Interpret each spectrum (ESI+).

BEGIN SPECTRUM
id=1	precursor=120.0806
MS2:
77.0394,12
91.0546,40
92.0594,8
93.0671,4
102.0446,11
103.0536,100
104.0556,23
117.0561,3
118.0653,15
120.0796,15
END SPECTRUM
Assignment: Ion formula C8H10N+; adduct and structure open. This scan alone may not settle the call. Estimated probability 0.98. Elutes at 0.4 min.
Annotated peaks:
- 77.0394 C6H5+
- 91.0546 C7H7+
- 103.0536 C8H7+
- 120.0796 C8H10N+ precursor

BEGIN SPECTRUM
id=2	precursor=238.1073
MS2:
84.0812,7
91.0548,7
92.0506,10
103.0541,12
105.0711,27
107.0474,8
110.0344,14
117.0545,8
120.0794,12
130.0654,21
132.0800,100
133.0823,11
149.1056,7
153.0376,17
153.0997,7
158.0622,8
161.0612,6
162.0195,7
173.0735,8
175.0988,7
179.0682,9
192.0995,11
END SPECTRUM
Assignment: C12H16NO4+; most likely C12H15NO4 as [M+H]+. No structure assigned. Likely class: Carboxylic acids and derivatives. Estimated probability 0.84. Elutes at 0.6 min.
Annotated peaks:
- 84.0812 C5H10N+
- 91.0548 C7H7+
- 103.0541 C8H7+
- 117.0545 C5H9O3+
- 130.0654 C9H8N+
- 132.0800 C9H10N+

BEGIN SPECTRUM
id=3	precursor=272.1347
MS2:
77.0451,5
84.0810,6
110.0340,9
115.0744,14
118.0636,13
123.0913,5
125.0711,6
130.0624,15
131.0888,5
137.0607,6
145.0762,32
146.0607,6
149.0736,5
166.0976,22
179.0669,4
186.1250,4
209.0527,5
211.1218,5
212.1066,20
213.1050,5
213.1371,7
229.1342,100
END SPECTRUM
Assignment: Fragments with one fitting formula: 125.0711 C6H9N2O+, 123.0913 C7H11N2+. Formula: undetermined. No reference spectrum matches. Elutes at 0.6 min.

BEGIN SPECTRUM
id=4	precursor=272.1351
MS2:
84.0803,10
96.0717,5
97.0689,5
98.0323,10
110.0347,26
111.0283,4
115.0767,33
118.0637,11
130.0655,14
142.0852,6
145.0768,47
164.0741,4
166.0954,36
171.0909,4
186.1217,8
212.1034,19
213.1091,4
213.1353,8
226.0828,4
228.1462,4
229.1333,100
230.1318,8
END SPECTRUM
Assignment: Fragments with one fitting formula: 110.0347 C4H4N3O+, 84.0803 C5H10N+. Formula: undetermined. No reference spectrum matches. Elutes at 0.7 min.

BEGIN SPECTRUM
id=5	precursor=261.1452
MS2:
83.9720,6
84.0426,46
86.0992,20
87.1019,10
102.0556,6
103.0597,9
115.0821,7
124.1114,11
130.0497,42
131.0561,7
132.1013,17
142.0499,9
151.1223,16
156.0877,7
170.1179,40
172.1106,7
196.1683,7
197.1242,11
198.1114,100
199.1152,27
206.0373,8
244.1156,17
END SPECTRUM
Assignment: Tentatively gamma-Glutamylleucine, CC(C)CC(NC(=O)CCC(N)C(=O)O)C(=O)O or a related isomer (C11H20N2O5, [M+H]+). Likely class: Carboxylic acids and derivatives. Estimated probability 0.61. Elutes at 0.8 min.
Candidates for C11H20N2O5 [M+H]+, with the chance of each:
- 41% gamma-Glutamylleucine, CC(C)CC(NC(=O)CCC(N)C(=O)O)C(=O)O
- 18% gamma-Glu-Ile, CCC(C)C(NC(=O)CCC(N)C(=O)O)C(=O)O
- 3% 2-[[(4S)-4-amino-4-carboxybutanoyl]amino]hexanoic acid, CCCCC(NC(=O)CCC(N)C(=O)O)C(=O)O
- 38% something else
Annotated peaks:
- 102.0556 C4H8NO2+
- 124.1114 C8H14N+
- 130.0497 C5H8NO3+
- 132.1013 C6H14NO2+
- 142.0499 C6H8NO3+
- 151.1223 C9H15N2+
- 170.1179 C9H16NO2+
- 198.1114 C10H16NO3+

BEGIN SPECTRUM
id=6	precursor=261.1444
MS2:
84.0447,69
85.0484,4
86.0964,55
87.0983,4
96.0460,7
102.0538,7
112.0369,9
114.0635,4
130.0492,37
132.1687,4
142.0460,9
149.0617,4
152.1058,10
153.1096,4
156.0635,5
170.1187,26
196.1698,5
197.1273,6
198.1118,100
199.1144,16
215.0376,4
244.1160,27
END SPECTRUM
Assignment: C11H21N2O5+; most likely C11H20N2O5 as [M+H]+. No structure assigned. Likely class: Carboxylic acids and derivatives. This scan alone may not settle the call. Estimated probability 0.77. Elutes at 0.8 min.
Candidates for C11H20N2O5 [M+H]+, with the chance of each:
- 16% gamma-Glutamylleucine, CC(C)CC(NC(=O)CCC(N)C(=O)O)C(=O)O
- 16% gamma-Glu-Ile, CCC(C)C(NC(=O)CCC(N)C(=O)O)C(=O)O
- 4% CC(C)CC(NC(CCC(N)=O)C(=O)O)C(=O)O
- 64% something else
Annotated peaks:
- 84.0447 C4H6NO+
- 86.0964 C5H12N+
- 102.0538 C4H8NO2+
- 130.0492 C5H8NO3+
- 152.1058 C9H14NO+
- 197.1273 C10H17N2O2+
- 198.1118 C10H16NO3+

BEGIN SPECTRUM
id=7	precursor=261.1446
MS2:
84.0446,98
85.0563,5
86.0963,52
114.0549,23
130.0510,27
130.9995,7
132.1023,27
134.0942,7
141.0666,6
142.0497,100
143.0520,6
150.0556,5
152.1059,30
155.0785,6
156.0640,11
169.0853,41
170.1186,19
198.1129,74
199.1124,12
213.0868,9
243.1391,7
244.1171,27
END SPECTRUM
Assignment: [M+H]+ of C11H20N2O5; probably gamma-Glutamylleucine, CC(C)CC(NC(=O)CCC(N)C(=O)O)C(=O)O or a near isomer. Likely class: Carboxylic acids and derivatives. Estimated probability 0.89. Elutes at 0.9 min.
Candidates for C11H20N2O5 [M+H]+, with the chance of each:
- 46% gamma-Glutamylleucine, CC(C)CC(NC(=O)CCC(N)C(=O)O)C(=O)O
- 5% gamma-Glu-Ile, CCC(C)C(NC(=O)CCC(N)C(=O)O)C(=O)O
- 4% CC(C)CC(NC(CCC(N)=O)C(=O)O)C(=O)O
- 3% Glu-Leu, CC(C)CC(NC(=O)C(N)CCC(=O)O)C(=O)O
- 42% something else
Annotated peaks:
- 84.0446 C4H6NO+
- 86.0963 C5H12N+
- 114.0549 C5H8NO2+
- 132.1023 C6H14NO2+
- 142.0497 C6H8NO3+
- 150.0556 C8H8NO2+
- 152.1059 C9H14NO+
- 169.0853 C9H13O3+
- 198.1129 C10H16NO3+
- 213.0868 C9H13N2O4+
- 244.1171 C11H18NO5+

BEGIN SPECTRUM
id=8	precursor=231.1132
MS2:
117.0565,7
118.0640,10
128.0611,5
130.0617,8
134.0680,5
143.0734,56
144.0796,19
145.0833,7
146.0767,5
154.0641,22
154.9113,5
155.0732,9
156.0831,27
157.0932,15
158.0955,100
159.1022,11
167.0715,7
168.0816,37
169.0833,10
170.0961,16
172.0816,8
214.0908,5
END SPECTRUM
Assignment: [M+H]+ of C13H14N2O2; probably Tetrahydroharman-3-carboxylic acid, CC1NC(C(=O)O)Cc2c1[nH]c1ccccc21 or a near isomer. Likely class: Harmala alkaloids. Estimated probability 0.84. Elutes at 1.6 min.
Candidates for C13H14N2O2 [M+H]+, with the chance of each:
- 49% Tetrahydroharman-3-carboxylic acid, CC1NC(C(=O)O)Cc2c1[nH]c1ccccc21
- 51% something else
Annotated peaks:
- 118.0640 C8H8N+
- 143.0734 C10H9N+•
- 154.0641 C11H8N+
- 158.0955 C11H12N+
- 170.0961 C12H12N+

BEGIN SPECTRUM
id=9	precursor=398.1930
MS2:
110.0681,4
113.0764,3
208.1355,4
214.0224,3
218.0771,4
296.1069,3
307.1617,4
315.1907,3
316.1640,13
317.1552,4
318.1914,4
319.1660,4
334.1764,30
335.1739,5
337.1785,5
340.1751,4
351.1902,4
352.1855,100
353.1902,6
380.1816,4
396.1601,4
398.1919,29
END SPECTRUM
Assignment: Mass differences fit CH2O2 + H2O to 334.1764. Formula candidates: C18H28N3O7+ (score 0.19, explains 65%). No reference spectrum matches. Elutes at 2.4 min.

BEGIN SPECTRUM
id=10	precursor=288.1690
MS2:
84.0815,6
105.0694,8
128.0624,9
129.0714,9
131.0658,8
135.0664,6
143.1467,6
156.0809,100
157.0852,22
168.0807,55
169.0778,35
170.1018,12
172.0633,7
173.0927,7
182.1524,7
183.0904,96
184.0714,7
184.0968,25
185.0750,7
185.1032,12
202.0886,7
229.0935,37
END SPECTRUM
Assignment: C16H22N3O2+; most likely C16H21N3O2 as [M+H]+. No structure assigned. This scan alone may not settle the call. Estimated probability 0.73. Elutes at 2.6 min.
Annotated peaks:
- 84.0815 C5H10N+
- 105.0694 C8H9+
- 156.0809 C11H10N+
- 168.0807 C12H10N+
- 183.0904 C12H11N2+

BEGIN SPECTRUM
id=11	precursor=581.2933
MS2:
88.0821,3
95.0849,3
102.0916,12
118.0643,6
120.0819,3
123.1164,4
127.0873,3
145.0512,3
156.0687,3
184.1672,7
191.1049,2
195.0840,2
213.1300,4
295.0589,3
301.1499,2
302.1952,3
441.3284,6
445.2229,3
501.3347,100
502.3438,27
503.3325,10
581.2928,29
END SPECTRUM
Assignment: Mass differences fit SO3 to 501.3347. Fragments with one fitting formula: 118.0643 C8H8N+, 102.0916 C5H12NO+. Formula: undetermined. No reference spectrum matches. Elutes at 2.7 min.

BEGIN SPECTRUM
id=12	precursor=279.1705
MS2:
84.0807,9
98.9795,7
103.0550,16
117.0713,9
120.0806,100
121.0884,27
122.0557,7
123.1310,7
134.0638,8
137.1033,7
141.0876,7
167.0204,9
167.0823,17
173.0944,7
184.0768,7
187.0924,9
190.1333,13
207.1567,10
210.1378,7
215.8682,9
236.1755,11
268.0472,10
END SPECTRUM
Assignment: C15H23N2O3+; most likely C15H22N2O3 as [M+H]+. No structure assigned. Likely class: Carboxylic acids and derivatives. Estimated probability 0.76. Elutes at 2.8 min.
Annotated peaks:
- 84.0807 C5H10N+
- 103.0550 C8H7+
- 120.0806 C8H10N+
- 121.0884 C8H11N+•

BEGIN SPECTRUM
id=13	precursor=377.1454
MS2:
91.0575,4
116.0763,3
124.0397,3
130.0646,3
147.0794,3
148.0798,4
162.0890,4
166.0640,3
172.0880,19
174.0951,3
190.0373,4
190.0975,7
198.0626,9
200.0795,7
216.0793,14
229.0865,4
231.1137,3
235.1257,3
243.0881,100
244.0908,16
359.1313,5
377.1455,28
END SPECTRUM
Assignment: Likely Riboflavin, Cc1cc2nc3c(=O)[nH]c(=O)nc-3n(CC(O)C(O)C(O)CO)c2cc1C (C17H20N4O6, [M+H]+). Likely class: Pteridines and derivatives. Estimated probability 0.90. Elutes at 2.8 min.
Candidates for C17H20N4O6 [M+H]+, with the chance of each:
- 90% Riboflavin, Cc1cc2nc3c(=O)[nH]c(=O)nc-3n(CC(O)C(O)C(O)CO)c2cc1C
- 10% something else
Annotated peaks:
- 172.0880 C12H12O+•
- 190.0975 C10H12N3O+
- 229.0865 C14H13O3+
- 243.0881 C12H11N4O2+ (piece *n1c2nc(=O)[nH]c(=O)c-2nc2cc(C)c(C)cc21)
- 377.1455 C17H21N4O6+ precursor

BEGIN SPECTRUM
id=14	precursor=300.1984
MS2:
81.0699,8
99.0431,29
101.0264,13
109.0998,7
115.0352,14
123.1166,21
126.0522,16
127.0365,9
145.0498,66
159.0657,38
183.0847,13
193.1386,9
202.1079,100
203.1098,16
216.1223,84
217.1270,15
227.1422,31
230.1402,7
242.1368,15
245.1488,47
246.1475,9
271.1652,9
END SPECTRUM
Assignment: Fragments with one fitting formula: 123.1166 C9H15+, 81.0699 C6H9+. Formula: undetermined. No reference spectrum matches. Elutes at 2.8 min.

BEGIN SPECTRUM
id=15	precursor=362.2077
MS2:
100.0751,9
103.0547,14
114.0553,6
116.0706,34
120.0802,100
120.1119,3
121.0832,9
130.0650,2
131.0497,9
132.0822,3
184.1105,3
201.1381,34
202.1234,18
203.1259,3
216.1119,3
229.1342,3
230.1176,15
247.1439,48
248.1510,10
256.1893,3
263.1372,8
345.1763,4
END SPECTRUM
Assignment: Tentatively Val-Phe-Pro, CC(C)C(N)C(=O)NC(Cc1ccccc1)C(=O)N1CCCC1C(=O)O or a related isomer (C19H27N3O4, [M+H]+). Likely class: Carboxylic acids and derivatives. Estimated probability 0.52. Elutes at 2.9 min.
Candidates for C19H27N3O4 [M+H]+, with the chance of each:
- 7% Val-Phe-Pro, CC(C)C(N)C(=O)NC(Cc1ccccc1)C(=O)N1CCCC1C(=O)O
- 5% Phe-Val-Pro, CC(C)C(NC(=O)C(N)Cc1ccccc1)C(=O)N1CCCC1C(=O)O
- 88% something else
Annotated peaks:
- 100.0751 C5H10NO+
- 103.0547 C8H7+
- 114.0553 C5H8NO2+
- 116.0706 C5H10NO2+
- 120.0802 C8H10N+
- 131.0497 C9H7O+
- 201.1381 C13H17N2+
- 230.1176 C14H16NO2+
- 247.1439 C14H19N2O2+
- 248.1510 C14H20N2O2+•

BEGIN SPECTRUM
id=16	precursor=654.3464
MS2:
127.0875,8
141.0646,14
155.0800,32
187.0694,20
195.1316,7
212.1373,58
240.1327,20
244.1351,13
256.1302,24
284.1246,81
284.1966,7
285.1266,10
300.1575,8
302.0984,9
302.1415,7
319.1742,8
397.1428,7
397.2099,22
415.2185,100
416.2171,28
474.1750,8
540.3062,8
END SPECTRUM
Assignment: Formula: undetermined. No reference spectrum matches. Elutes at 3.0 min.

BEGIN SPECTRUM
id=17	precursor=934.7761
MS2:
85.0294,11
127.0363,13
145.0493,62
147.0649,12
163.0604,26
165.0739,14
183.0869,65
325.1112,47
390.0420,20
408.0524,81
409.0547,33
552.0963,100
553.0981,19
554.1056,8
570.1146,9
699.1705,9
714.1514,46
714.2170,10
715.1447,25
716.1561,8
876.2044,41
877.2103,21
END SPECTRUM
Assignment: Fragments with one fitting formula: 147.0649 C6H11O4+, 145.0493 C6H9O4+. Formula: undetermined. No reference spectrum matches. Elutes at 3.0 min.

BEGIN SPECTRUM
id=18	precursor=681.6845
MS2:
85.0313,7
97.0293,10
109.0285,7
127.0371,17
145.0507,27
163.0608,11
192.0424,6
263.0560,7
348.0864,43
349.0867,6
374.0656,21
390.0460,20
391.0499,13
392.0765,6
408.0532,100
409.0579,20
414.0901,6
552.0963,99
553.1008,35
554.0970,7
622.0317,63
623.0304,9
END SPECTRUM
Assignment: Fragments with one fitting formula: 145.0507 C7H5N4+, 109.0285 C6H5O2+. Formula: undetermined. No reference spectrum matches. Elutes at 3.1 min.

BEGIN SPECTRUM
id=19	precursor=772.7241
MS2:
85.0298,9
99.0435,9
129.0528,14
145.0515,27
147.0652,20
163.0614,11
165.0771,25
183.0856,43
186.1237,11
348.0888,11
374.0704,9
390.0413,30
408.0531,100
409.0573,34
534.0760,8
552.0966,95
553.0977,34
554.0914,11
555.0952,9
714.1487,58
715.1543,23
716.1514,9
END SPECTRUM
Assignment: Fragments with one fitting formula: 147.0652 C6H11O4+, 99.0435 C5H7O2+. Formula: undetermined. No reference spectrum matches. Elutes at 3.2 min.

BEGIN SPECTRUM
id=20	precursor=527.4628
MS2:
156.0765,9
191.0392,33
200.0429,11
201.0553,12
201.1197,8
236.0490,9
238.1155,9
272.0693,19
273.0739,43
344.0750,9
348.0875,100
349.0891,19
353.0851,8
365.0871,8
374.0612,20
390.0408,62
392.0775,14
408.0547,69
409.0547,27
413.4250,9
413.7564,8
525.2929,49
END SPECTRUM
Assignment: Fragments with one fitting formula: 156.0765 C6H10N3O2+. Formula: undetermined. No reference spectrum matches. Elutes at 3.2 min.

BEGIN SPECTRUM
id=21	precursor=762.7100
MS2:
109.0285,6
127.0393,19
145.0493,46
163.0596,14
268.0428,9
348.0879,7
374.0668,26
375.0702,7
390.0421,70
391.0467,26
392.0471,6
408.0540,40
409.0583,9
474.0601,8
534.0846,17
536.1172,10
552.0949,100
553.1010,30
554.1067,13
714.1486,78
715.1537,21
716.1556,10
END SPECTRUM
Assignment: Fragments with one fitting formula: 145.0493 C6H9O4+, 127.0393 C6H7O3+, 109.0285 C6H5O2+. Formula: undetermined. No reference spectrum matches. Elutes at 3.2 min.

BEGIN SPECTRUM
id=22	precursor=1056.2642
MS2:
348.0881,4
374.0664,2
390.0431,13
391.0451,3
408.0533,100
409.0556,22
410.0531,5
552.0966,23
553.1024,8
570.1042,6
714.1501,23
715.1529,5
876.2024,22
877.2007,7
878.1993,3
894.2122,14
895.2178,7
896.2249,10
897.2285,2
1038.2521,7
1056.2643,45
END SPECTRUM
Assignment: Mass differences fit C6H10O5 to 894.2122, C6H12O6 to 876.2024. Formula: undetermined. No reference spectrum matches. Elutes at 3.2 min.

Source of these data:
Organism or sample type: Mus musculus
Instrument: impact
Extract: methanol-water (1:1)
Health: healthy
Method: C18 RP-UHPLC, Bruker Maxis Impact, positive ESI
Material: caecum tissue
Title: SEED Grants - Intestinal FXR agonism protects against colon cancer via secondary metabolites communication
